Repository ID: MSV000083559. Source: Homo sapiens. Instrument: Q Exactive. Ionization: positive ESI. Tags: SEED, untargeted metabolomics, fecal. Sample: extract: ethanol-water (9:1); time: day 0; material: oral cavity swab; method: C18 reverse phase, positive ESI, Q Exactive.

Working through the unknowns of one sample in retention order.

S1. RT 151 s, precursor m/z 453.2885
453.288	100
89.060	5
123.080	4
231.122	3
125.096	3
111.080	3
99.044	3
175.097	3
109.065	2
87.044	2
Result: Fragments with one fitting formula: 99.044 C5H7O2+, 89.060 C4H9O2+, 87.044 C4H7O2+. Possible markers: 89.060 (polyethylene glycol unit). Candidate ion formulas, none certain: C22H45O7S+, score 0.08. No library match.

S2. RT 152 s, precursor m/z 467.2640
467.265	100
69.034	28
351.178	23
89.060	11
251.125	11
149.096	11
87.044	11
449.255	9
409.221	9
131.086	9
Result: Best ion formula, uncertain: C23H40NaO8+. This scan alone may not settle the call.
Peaks:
  467.265 precursor
  351.178 C17H28NaO6+ (C6H12O2 lost)
  251.125 C12H20NaO4+
  149.096 C10H13O+
  131.086 C10H11+
  89.060 C4H9O2+
  87.044 C4H7O2+
  69.034 C4H5O+

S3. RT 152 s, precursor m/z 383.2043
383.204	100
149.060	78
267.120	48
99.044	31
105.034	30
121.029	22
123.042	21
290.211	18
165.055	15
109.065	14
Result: Best ion formula, uncertain: C20H31O7+. This scan alone may not settle the call.
Peaks:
  383.204 precursor
  165.055 C9H9O3+
  149.060 C9H9O2+
  121.029 C7H5O2+
  109.065 C7H9O+
  105.034 C7H5O+
  99.044 C5H7O2+

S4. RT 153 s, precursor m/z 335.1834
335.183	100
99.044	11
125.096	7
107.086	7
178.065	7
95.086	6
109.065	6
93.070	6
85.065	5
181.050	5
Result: C17H28NaO5+; most likely C17H28O5 as [M+Na]+. No structure assigned. This scan alone may not settle the call.
Peaks:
  335.183 precursor
  181.050 C9H9O4+ (C8H19NaO lost)
  125.096 C8H13O+
  109.065 C7H9O+
  107.086 C8H11+
  99.044 C5H7O2+
  95.086 C7H11+
  93.070 C7H9+
  85.065 C5H9O+

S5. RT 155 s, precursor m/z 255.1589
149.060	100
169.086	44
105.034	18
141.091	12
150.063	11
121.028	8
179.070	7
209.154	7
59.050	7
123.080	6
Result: C14H23O4+; most likely C14H22O4 as [M+H]+. No structure assigned. Some main peaks are unassigned, so the spectrum may be mixed.

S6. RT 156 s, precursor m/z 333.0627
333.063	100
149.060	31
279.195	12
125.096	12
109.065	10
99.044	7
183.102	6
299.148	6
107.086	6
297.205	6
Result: [M+Na]+ of C12H14N4O4S; best candidate, uncertain: Sulfadimethoxine, COc1cc(NS(=O)(=O)c2ccc(N)cc2)nc(OC)n1. This ion alone may not settle the call.
Peaks:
  333.063 precursor
  183.102 C11H14NNa+•
  149.060 C9H9O2+ (C3H5N4NaO2S lost)
  125.096 C8H13O+
  109.065 C7H9O+
  107.086 C8H11+
  99.044 C5H7O2+

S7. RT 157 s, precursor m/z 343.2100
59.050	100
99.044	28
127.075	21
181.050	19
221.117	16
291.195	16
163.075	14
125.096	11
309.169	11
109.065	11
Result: Best ion formula, uncertain: C18H31O6+.
Peaks:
  309.169 C17H25O5+ (CH6O lost)
  181.050 C9H9O4+ (C9H22O2 lost)
  163.075 C10H11O2+ (C8H20O4 lost)
  127.075 C7H11O2+
  125.096 C8H13O+
  109.065 C7H9O+
  99.044 C5H7O2+
  59.050 C3H7O+

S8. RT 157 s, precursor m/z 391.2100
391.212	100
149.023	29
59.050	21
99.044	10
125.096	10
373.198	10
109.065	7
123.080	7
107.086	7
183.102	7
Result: C22H31O6+; most likely C22H30O6 as [M+H]+. No structure assigned. This scan alone may not settle the call.
Peaks:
  391.212 precursor
  183.102 C10H15O3+
  149.023 C8H5O3+
  125.096 C8H13O+
  123.080 C8H11O+
  109.065 C7H9O+
  107.086 C8H11+
  99.044 C5H7O2+
  59.050 C3H7O+

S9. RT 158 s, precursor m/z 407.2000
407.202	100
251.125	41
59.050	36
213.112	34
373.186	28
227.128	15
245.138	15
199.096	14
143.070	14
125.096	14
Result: Fragments with one fitting formula: 59.050 C3H7O+. No confident formula. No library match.

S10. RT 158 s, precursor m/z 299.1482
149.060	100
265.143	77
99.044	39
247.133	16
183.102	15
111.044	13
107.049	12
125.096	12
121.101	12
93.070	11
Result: C15H23O6+; most likely C15H22O6 as [M+H]+. No structure assigned.
Candidates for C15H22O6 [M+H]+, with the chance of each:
  2-[2-[2-(2-hydroxyethoxy)ethoxy]ethoxy]ethyl benzoate, O=C(OCCOCCOCCOCCO)c1ccccc1 (0.49)
  O=C(c1ccccc1)C(O)COCCOCCOCCO (0.04)
  something else (0.47)
Peaks:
  183.102 C10H15O3+ (C5H8O3 lost)
  149.060 C9H9O2+ (C6H14O4 lost)
  125.096 C8H13O+ (C7H10O5 lost)
  121.101 C9H13+ (C6H10O6 lost)
  111.044 C6H7O2+ (C9H16O4 lost)
  107.049 C7H7O+ (C8H16O5 lost)
  99.044 C5H7O2+
  93.070 C7H9+

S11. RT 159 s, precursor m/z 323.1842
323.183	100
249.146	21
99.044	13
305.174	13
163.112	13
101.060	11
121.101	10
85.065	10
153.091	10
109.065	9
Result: Mass differences fit H2O to 305.174. Fragments with one fitting formula: 121.101 C9H13+, 85.065 C5H9O+. Candidate ion formulas, none certain: C16H28NaO5+, score 0.12. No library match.

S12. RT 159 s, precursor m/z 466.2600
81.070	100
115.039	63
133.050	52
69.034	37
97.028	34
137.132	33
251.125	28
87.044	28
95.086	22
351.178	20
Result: Fragments with one fitting formula: 137.132 C10H17+, 115.039 C5H7O3+, 95.086 C7H11+, 87.044 C4H7O2+, 81.070 C6H9+, 69.034 C4H5O+. No confident formula. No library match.

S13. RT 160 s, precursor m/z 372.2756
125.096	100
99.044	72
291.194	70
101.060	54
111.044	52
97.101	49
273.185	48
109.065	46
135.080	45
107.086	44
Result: C20H38NO5+; most likely C20H34O5 as [M+NH4]+. No structure assigned. This scan alone may not settle the call.
Peaks:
  291.194 C18H27O3+ (C2H11NO2 lost)
  273.185 C18H25O2+ (C2H13NO3 lost)
  135.080 C9H11O+
  125.096 C8H13O+
  111.044 C6H7O2+
  109.065 C7H9O+
  107.086 C8H11+
  101.060 C5H9O2+
  99.044 C5H7O2+
  97.101 C7H13+

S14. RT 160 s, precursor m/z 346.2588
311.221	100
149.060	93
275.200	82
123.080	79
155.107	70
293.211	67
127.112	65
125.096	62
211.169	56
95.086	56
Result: Best ion formula, uncertain: C18H36NO5+. This scan alone may not settle the call.
Peaks:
  311.221 C18H31O4+ (H2O + NH3 lost)
  293.211 C18H29O3+ (2 H2O + NH3 lost)
  275.200 C18H27O2+ (H9NO3 lost)
  211.169 C13H23O2+ (C5H13NO3 lost)
  155.107 C9H15O2+ (C9H21NO3 lost)
  149.060 C9H9O2+ (C9H27NO3 lost)
  127.112 C8H15O+
  125.096 C8H13O+
  123.080 C8H11O+
  95.086 C7H11+

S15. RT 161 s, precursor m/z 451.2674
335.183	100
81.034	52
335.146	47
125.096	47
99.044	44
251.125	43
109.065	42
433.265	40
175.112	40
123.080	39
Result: Fragments with one fitting formula: 99.044 C5H7O2+, 81.034 C5H5O+. Candidate ion formulas, none certain: C23H40NaO7+, score 0.09. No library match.

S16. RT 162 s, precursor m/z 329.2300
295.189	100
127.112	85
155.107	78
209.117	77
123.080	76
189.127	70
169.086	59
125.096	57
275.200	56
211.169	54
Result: C18H33O5+; most likely C18H32O5 as [M+H]+. No structure assigned.
Peaks:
  295.189 C17H27O4+ (CH6O lost)
  275.200 C18H27O2+ (3 H2O lost)
  211.169 C13H23O2+ (C5H10O3 lost)
  169.086 C9H13O3+ (C9H20O2 lost)
  155.107 C9H15O2+ (C9H18O3 lost)
  127.112 C8H15O+
  125.096 C8H13O+
  123.080 C8H11O+

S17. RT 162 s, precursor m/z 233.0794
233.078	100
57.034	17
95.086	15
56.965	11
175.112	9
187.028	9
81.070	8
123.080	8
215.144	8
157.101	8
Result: C11H14NaO4+; most likely C11H14O4 as [M+Na]+. No structure assigned.
Candidates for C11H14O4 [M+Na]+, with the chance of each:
  COc1ccc(CCC(=O)O)cc1OC (0.19)
  something else (0.81)
Peaks:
  233.078 precursor
  123.080 C8H11O+ (C3H3NaO3 lost)
  95.086 C7H11+ (C4H3NaO4 lost)
  81.070 C6H9+ (C5H5NaO4 lost)
  57.034 C3H5O+ (C8H9NaO3 lost)

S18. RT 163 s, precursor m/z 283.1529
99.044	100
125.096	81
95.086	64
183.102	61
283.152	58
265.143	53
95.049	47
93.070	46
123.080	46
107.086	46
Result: Mass differences fit H2O to 265.143. Candidate ion formulas, none certain: C15H23O5+, score 0.88. If C15H23O5+: fragments: 265.143 C15H21O4+, 183.102 C10H15O3+, 125.096 C8H13O+, 123.080 C8H11O+, 107.086 C8H11+, 99.044 C5H7O2+, 95.086 C7H11+, 95.049 C6H7O+, 93.070 C7H9+. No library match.

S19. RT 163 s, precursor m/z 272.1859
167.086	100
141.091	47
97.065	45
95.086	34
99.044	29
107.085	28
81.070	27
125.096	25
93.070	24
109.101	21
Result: Best ion formula, uncertain: C14H26NO4+.
Peaks:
  141.091 C8H13O2+ (C6H13NO2 lost)
  125.096 C8H13O+ (C6H13NO3 lost)
  109.101 C8H13+ (C6H13NO4 lost)
  107.085 C8H11+ (C6H15NO4 lost)
  99.044 C5H7O2+ (C9H19NO2 lost)
  97.065 C6H9O+ (C8H17NO3 lost)
  95.086 C7H11+ (C7H15NO4 lost)
  93.070 C7H9+ (C7H17NO4 lost)
  81.070 C6H9+ (C8H17NO4 lost)

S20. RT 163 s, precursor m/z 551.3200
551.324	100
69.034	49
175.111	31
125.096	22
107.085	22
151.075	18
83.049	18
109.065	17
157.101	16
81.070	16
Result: Fragments with one fitting formula: 157.101 C12H13+, 107.085 C8H11+, 83.049 C5H7O+, 81.070 C6H9+, 69.034 C4H5O+. No confident formula. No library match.

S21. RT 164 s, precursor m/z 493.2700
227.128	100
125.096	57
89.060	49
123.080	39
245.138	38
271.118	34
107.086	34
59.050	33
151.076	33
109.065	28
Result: Fragments with one fitting formula: 107.086 C8H11+, 89.060 C4H9O2+, 59.050 C3H7O+. Possible markers: 89.060 (polyethylene glycol unit). Candidate ion formulas, none certain: C27H42O6P+, score 0.16. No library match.

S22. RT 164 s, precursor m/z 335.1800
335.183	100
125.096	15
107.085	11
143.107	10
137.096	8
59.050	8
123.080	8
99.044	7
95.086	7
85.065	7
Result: Fragments with one fitting formula: 107.085 C8H11+, 95.086 C7H11+, 85.065 C5H9O+, 59.050 C3H7O+. Candidate ion formulas, none certain: C14H27N2O7+, score 0.18. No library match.

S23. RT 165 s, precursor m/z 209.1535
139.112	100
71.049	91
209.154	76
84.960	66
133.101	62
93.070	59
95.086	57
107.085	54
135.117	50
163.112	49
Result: C13H21O2+; most likely C13H20O2 as [M+H]+. No structure assigned.
Peaks:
  209.154 precursor
  163.112 C11H15O+ (C2H6O lost)
  139.112 C9H15O+ (C4H6O lost)
  135.117 C10H15+ (C3H6O2 lost)
  133.101 C10H13+ (C3H8O2 lost)
  107.085 C8H11+ (C5H10O2 lost)
  95.086 C7H11+ (C6H10O2 lost)
  93.070 C7H9+ (C6H12O2 lost)
  71.049 C4H7O+ (C9H14O lost)

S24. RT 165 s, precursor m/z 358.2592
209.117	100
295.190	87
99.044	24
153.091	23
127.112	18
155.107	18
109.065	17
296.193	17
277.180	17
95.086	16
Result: C19H36NO5+; most likely C19H32O5 as [M+NH4]+. No structure assigned. This scan alone may not settle the call.
Peaks:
  295.190 C17H27O4+ (C2H9NO lost)
  277.180 C17H25O3+ (C2H11NO2 lost)
  155.107 C9H15O2+
  153.091 C9H13O2+
  127.112 C8H15O+
  109.065 C7H9O+
  99.044 C5H7O2+
  95.086 C7H11+

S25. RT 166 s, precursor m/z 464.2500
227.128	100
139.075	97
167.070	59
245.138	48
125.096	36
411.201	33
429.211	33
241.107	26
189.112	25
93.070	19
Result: Best ion formula, uncertain: C21H38NO10+.
Peaks:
  429.211 C21H33O9+ (H2O + NH3 lost)
  411.201 C21H31O8+ (2 H2O + NH3 lost)
  245.138 C12H21O5+
  241.107 C12H17O5+
  227.128 C12H19O4+
  189.112 C9H17O4+
  167.070 C9H11O3+
  139.075 C8H11O2+
  125.096 C8H13O+
  93.070 C7H9+

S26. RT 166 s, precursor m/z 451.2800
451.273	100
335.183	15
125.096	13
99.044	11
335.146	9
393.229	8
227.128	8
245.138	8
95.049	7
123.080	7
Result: No confident formula. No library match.

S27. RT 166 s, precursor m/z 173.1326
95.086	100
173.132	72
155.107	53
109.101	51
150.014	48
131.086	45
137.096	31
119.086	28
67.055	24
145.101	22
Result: Best ion formula, uncertain: C13H17+.
Peaks:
  173.132 precursor
  145.101 C11H13+ (C2H4 lost)
  131.086 C10H11+ (C3H6 lost)
  119.086 C9H11+ (C4H6 lost)
  109.101 C8H13+ (C5H4 lost)
  95.086 C7H11+ (C6H6 lost)
  67.055 C5H7+ (C8H10 lost)

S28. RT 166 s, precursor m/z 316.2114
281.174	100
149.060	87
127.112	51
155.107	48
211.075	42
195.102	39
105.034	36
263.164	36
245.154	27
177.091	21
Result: C16H30NO5+; most likely C16H26O5 as [M+NH4]+. No structure assigned.
Peaks:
  281.174 C16H25O4+ (H2O + NH3 lost)
  263.164 C16H23O3+ (2 H2O + NH3 lost)
  245.154 C16H21O2+ (H9NO3 lost)
  155.107 C9H15O2+ (C7H15NO3 lost)
  149.060 C9H9O2+ (C7H21NO3 lost)
  127.112 C8H15O+ (C8H15NO4 lost)
  105.034 C7H5O+

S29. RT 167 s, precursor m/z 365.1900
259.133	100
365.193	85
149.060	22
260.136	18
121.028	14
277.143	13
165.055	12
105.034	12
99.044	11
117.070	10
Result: Fragments with one fitting formula: 117.070 C9H9+. No confident formula. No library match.

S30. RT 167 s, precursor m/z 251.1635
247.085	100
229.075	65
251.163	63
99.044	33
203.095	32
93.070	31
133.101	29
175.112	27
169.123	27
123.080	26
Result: C15H23O3+; most likely C15H22O3 as [M+H]+. No structure assigned.
Candidates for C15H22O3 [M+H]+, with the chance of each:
  2-cis,4-trans-xanthoxin, CC(C=CC12OC1(C)CC(O)CC2(C)C)=CC=O (0.20)
  something else (0.80)
Peaks:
  251.163 precursor
  175.112 C12H15O+ (C3H8O2 lost)
  169.123 C10H17O2+ (C5H6O lost)
  133.101 C10H13+ (C5H10O3 lost)
  123.080 C8H11O+ (C7H12O2 lost)
  99.044 C5H7O2+ (C10H16O lost)
  93.070 C7H9+ (C8H14O3 lost)
